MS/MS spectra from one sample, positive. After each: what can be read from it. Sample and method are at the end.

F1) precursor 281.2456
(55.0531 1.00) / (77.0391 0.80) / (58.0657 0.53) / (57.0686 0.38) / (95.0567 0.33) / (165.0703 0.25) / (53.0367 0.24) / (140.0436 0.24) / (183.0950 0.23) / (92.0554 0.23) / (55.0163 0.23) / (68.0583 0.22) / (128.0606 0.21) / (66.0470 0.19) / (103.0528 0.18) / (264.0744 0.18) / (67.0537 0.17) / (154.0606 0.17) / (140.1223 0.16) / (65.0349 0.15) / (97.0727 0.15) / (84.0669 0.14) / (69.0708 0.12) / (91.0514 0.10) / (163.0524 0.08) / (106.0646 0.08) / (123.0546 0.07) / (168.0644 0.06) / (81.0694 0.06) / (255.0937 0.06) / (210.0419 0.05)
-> Best ion formula, uncertain: C18H33O2+. This scan alone may not settle the call. RT = 2.7 min

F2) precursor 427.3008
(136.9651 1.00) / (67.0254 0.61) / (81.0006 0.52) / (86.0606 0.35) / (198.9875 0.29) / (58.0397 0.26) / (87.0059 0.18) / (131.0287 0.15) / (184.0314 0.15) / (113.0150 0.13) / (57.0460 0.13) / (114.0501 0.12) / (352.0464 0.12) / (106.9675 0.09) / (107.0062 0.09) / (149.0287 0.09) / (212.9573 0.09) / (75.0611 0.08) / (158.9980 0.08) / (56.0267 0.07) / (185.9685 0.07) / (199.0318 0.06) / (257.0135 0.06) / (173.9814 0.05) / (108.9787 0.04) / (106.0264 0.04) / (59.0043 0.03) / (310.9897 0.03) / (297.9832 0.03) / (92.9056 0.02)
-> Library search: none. No confident formula. Low-mass fragments fit 87.0059 C3H3O3+, 86.0606 C4H8NO+, 57.0460 C2H5N2+. RT = 2.7 min

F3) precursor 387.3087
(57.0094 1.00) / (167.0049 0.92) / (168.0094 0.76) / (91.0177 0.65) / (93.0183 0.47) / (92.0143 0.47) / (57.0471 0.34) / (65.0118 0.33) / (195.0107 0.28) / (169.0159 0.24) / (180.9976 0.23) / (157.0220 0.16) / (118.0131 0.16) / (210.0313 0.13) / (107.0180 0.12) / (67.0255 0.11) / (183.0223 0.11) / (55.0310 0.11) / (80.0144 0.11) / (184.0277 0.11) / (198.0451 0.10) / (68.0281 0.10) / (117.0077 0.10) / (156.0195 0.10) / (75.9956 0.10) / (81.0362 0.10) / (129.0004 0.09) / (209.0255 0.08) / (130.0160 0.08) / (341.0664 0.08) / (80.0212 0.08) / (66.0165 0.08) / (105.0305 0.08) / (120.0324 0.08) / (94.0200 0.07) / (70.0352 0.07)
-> Composition C22H43O5+; not identified further. This scan alone may not settle the call. Much of the strong signal is not assigned to this ion. RT = 2.7 min

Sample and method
Organism or sample type: Antarctic bacteria
Mass spectrometer: Agilent QTOF
Treatment: lipopolysaccharide (LPS)
Medium: CGA
Data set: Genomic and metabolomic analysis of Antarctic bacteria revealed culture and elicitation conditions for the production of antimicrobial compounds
Keywords: Metabolome, Antarctic, Bacteria
